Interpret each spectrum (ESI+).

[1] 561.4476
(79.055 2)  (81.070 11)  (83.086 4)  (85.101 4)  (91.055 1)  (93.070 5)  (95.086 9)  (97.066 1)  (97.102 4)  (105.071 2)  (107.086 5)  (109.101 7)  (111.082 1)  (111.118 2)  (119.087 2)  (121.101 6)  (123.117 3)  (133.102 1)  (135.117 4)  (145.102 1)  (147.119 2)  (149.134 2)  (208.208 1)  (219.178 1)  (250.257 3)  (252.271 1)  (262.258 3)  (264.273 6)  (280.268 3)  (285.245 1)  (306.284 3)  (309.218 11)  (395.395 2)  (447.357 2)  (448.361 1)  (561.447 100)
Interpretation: Ion formula probably C33H62NaO5+. Class: Glycerolipids. RT = 9.8 min.
Assigned peaks: m/z 561.447 C33H62NaO5+ (precursor) | m/z 109.101 C8H13+ | m/z 107.086 C8H11+ | m/z 105.071 C8H9+ | m/z 97.066 C6H9O+ | m/z 95.086 C7H11+ | m/z 93.070 C7H9+ | m/z 91.055 C7H7+ | m/z 85.101 C6H13+ | m/z 83.086 C6H11+ | m/z 81.070 C6H9+ | m/z 79.055 C6H7+

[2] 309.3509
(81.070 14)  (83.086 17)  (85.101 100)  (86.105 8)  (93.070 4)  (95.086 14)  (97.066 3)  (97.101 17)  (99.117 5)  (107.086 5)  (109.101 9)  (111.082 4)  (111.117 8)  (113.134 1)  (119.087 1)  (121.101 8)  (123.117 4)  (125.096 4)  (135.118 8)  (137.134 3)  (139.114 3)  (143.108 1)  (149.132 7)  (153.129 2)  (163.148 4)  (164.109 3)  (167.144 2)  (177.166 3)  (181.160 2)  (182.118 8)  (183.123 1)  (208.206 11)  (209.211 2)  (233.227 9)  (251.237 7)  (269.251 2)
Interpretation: Small ions: 111.117 C8H15+, 109.101 C8H13+, 107.086 C8H11+, 99.117 C7H15+, 97.101 C7H13+, 95.086 C7H11+, 85.101 C6H13+, 83.086 C6H11+, 81.070 C6H9+. Formula candidates: C22H45+ (73% of fragment height). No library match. RT = 9.8 min

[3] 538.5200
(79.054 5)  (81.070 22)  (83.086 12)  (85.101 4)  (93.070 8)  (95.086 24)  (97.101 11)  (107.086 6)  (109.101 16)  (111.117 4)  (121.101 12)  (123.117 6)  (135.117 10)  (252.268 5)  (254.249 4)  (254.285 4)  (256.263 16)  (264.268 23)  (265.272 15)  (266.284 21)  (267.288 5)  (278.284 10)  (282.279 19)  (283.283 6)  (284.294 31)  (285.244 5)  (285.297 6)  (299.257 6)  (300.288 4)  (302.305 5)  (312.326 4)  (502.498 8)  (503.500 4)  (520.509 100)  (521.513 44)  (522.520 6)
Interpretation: C34H68NO3+; most likely C34H67NO3 as [M+H]+. No structure assigned. RT = 9.8 min.
Assigned peaks: m/z 520.509 C34H66NO2+ (loss of H2O) | m/z 502.498 C34H64NO+ (loss of 2 H2O) | m/z 312.326 C20H42NO+ | m/z 302.305 C18H40NO2+ | m/z 299.257 C18H35O3+ | m/z 285.244 C17H33O3+ | m/z 284.294 C18H38NO+ | m/z 282.279 C18H36NO+ | m/z 278.284 C19H36N+ | m/z 266.284 C18H36N+ | m/z 264.268 C18H34N+ | m/z 256.263 C16H34NO+ | m/z 254.249 C16H32NO+ | m/z 252.268 C17H34N+ | m/z 111.117 C8H15+ | m/z 109.101 C8H13+ | m/z 107.086 C8H11+ | m/z 97.101 C7H13+ | m/z 95.086 C7H11+ | m/z 93.070 C7H9+ | m/z 85.101 C6H13+ | m/z 83.086 C6H11+ | m/z 81.070 C6H9+ | m/z 79.054 C6H7+

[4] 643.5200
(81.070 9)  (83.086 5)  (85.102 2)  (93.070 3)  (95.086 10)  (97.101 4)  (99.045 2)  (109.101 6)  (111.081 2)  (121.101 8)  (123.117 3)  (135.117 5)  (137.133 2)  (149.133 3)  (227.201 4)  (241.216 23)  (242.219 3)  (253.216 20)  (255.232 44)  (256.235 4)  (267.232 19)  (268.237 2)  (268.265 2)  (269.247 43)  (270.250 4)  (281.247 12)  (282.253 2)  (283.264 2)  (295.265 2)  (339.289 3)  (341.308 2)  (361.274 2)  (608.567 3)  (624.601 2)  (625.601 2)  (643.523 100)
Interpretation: Small ions: 149.133 C11H17+, 137.133 C10H17+, 111.081 C7H11O+, 109.101 C8H13+, 97.101 C7H13+, 95.086 C7H11+, 93.070 C7H9+, 83.086 C6H11+, 81.070 C6H9+. Formula candidates: C43H67N2O2+ (88% of fragment height). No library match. RT = 9.8 min

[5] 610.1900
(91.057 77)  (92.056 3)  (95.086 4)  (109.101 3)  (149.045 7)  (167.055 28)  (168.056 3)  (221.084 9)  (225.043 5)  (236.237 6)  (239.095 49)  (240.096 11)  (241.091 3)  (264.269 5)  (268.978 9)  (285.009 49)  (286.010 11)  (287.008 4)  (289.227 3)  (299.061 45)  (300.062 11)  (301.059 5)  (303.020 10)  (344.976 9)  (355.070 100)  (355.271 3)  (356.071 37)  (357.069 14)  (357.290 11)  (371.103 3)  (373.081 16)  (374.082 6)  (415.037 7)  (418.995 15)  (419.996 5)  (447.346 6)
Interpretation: Likely siloxane background ion. RT = 9.8 min

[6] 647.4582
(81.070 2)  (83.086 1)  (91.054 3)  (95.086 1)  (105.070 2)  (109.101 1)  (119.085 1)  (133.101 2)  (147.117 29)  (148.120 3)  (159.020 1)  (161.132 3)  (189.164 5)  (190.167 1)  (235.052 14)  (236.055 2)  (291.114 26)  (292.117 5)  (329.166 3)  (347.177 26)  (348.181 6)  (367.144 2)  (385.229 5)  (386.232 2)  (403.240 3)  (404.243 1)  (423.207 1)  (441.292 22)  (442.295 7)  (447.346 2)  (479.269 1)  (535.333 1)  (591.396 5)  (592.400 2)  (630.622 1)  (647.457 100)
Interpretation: Tentatively Irgafos 168, CC(C)(C)c1ccc(OP(Oc2ccc(C(C)(C)C)cc2C(C)(C)C)Oc2ccc(C(C)(C)C)cc2C(C)(C)C)c(C(C)(C)C)c1 (C42H63O3P, [M+H]+). Class: Benzene and substituted derivatives. RT = 9.8 min.
Assigned peaks: m/z 647.457 C42H64O3P+ (precursor) | m/z 591.396 C38H56O3P+ (loss of C4H8) | m/z 403.240 C24H36O3P+ | m/z 367.144 C22H24O3P+ | m/z 347.177 C20H28O3P+ | m/z 291.114 C16H20O3P+ | m/z 235.052 C12H12O3P+ | m/z 189.164 C14H21+ | m/z 161.132 C12H17+ | m/z 147.117 C11H15+ | m/z 133.101 C10H13+ | m/z 105.070 C8H9+ | m/z 95.086 C7H11+ | m/z 91.054 C7H7+ | m/z 81.070 C6H9+
Structure candidates for C42H63O3P [M+H]+, most likely first: Irgafos 168, CC(C)(C)c1ccc(OP(Oc2ccc(C(C)(C)C)cc2C(C)(C)C)Oc2ccc(C(C)(C)C)cc2C(C)(C)C)c(C(C)(C)C)c1: 0.60 | tris(3,5-ditert-butylphenyl) phosphite, CC(C)(C)c1cc(OP(Oc2cc(C(C)(C)C)cc(C(C)(C)C)c2)Oc2cc(C(C)(C)C)cc(C(C)(C)C)c2)cc(C(C)(C)C)c1: 0.04 | something else: 0.36

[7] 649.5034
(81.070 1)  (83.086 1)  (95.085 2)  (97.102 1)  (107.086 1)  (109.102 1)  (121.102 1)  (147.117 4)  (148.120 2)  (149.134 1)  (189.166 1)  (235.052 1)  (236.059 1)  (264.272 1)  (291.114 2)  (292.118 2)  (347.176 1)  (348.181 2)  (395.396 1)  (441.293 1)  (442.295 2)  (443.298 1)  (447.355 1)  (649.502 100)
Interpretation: Small ions: 147.117 C11H15+, 107.086 C8H11+, 97.102 C7H13+, 95.085 C7H11+, 83.086 C6H11+, 81.070 C6H9+. No formula scored well. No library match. RT = 9.8 min

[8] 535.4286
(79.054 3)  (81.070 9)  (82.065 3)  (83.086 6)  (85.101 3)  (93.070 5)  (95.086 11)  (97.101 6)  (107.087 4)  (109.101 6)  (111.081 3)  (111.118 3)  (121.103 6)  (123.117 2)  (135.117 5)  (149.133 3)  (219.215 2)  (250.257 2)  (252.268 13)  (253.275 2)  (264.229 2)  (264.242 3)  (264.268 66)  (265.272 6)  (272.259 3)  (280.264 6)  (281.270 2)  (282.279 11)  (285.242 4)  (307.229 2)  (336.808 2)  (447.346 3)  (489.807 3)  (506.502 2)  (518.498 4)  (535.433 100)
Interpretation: Small ions: 109.101 C8H13+, 97.101 C7H13+, 95.086 C7H11+, 93.070 C7H9+, 83.086 C6H11+, 81.070 C6H9+. No formula scored well. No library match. RT = 9.8 min

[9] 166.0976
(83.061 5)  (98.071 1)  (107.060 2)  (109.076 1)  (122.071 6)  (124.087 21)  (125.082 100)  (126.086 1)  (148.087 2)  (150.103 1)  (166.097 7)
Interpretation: Ion formula probably C8H12N3O+. The call may need more than this one scan. RT = 9.8 min

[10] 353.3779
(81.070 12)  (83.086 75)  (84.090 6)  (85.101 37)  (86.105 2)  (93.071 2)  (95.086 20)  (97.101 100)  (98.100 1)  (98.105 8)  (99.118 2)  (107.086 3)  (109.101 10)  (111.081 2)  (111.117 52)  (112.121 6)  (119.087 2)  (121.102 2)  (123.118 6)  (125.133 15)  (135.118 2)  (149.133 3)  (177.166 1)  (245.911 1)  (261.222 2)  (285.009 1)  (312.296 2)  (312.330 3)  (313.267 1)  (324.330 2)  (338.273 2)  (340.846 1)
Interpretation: C24H49O+; most likely C24H48O as [M+H]+. No structure assigned. Class: Fatty Acyls. RT = 9.8 min.
Assigned peaks: m/z 125.133 C9H17+ | m/z 111.117 C8H15+ | m/z 109.101 C8H13+ | m/z 97.101 C7H13+ | m/z 95.086 C7H11+ | m/z 85.101 C6H13+ | m/z 83.086 C6H11+ | m/z 81.070 C6H9+

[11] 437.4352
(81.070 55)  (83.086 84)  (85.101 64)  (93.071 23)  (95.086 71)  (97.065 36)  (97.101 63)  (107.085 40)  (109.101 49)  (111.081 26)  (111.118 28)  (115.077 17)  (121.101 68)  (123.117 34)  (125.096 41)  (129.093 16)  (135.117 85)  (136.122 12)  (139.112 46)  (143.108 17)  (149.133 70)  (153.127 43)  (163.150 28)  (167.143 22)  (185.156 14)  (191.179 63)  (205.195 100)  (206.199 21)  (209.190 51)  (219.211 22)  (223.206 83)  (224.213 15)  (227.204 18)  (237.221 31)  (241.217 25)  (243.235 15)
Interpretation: Formula candidates: C29H57O2+ (100% of fragment height). Under C29H57O2+: peaks explained: 241.217 C15H29O2+, 237.221 C16H29O+, 223.206 C15H27O+, 219.211 C16H27+, 209.190 C14H25O+, 205.195 C15H25+, 191.179 C14H23+, 167.143 C11H19O+, 153.127 C10H17O+, 149.133 C11H17+, 139.112 C9H15O+, 125.096 C8H13O+, 111.081 C7H11O+, 109.101 C8H13+, 107.085 C8H11+, 97.101 C7H13+, 97.065 C6H9O+, 95.086 C7H11+, 93.071 C7H9+, 85.101 C6H13+, 83.086 C6H11+, 81.070 C6H9+. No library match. RT = 9.8 min

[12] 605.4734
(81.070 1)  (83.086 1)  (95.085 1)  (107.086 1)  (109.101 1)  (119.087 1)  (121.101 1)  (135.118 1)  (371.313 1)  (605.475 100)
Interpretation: Ion formula probably C35H66NaO6+. RT = 9.9 min.
Assigned peaks: m/z 605.475 C35H66NaO6+ (precursor) | m/z 109.101 C8H13+ | m/z 107.086 C8H11+ | m/z 95.085 C7H11+ | m/z 83.086 C6H11+ | m/z 81.070 C6H9+

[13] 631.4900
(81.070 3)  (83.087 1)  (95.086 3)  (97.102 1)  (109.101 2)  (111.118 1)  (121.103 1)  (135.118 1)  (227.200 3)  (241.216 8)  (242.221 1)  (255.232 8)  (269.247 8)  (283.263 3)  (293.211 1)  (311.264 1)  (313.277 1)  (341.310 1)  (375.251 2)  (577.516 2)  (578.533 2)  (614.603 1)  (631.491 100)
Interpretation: Small ions: 111.118 C8H15+, 109.101 C8H13+, 95.086 C7H11+, 83.087 C6H11+, 81.070 C6H9+. No formula scored well. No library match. RT = 9.9 min

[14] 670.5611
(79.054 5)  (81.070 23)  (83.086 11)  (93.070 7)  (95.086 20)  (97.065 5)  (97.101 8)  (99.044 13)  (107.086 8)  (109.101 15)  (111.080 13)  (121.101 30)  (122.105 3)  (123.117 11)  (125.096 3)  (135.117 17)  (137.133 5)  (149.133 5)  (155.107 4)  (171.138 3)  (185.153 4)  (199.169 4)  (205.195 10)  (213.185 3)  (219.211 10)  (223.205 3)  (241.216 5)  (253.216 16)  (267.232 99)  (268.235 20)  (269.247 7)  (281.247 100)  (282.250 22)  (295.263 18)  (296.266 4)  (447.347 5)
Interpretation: Ion formula probably C39H76NO7+. RT = 9.9 min.
Assigned peaks: m/z 295.263 C19H35O2+ | m/z 281.247 C18H33O2+ | m/z 269.247 C17H33O2+ | m/z 267.232 C17H31O2+ | m/z 253.216 C16H29O2+ | m/z 241.216 C15H29O2+ | m/z 219.211 C16H27+ | m/z 205.195 C15H25+ | m/z 185.153 C11H21O2+ | m/z 155.107 C9H15O2+ | m/z 149.133 C11H17+ | m/z 137.133 C10H17+ | m/z 111.080 C7H11O+ | m/z 109.101 C8H13+ | m/z 107.086 C8H11+ | m/z 99.044 C5H7O2+ | m/z 97.101 C7H13+ | m/z 97.065 C6H9O+ | m/z 95.086 C7H11+ | m/z 93.070 C7H9+ | m/z 83.086 C6H11+ | m/z 81.070 C6H9+ | m/z 79.054 C6H7+

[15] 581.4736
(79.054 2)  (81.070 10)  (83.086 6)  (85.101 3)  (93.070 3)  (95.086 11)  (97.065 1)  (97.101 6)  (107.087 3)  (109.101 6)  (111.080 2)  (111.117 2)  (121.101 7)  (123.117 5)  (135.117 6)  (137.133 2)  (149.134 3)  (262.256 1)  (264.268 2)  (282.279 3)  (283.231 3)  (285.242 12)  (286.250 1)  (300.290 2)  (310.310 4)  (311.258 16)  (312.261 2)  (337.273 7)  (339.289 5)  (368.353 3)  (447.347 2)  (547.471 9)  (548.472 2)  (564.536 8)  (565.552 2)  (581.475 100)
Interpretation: Small ions: 137.133 C10H17+, 111.117 C8H15+, 109.101 C8H13+, 97.101 C7H13+, 97.065 C6H9O+, 95.086 C7H11+, 93.070 C7H9+, 85.101 C6H13+, 83.086 C6H11+, 81.070 C6H9+, 79.054 C6H7+. No formula scored well. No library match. RT = 9.9 min

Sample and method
Organisms in the study include: Homo sapiens, Propionibacterium acnes
MS platform: Q Exactive
Preparation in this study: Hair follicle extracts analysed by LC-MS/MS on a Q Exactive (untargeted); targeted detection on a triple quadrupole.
Data set: hair follicles propimycin detection
Repository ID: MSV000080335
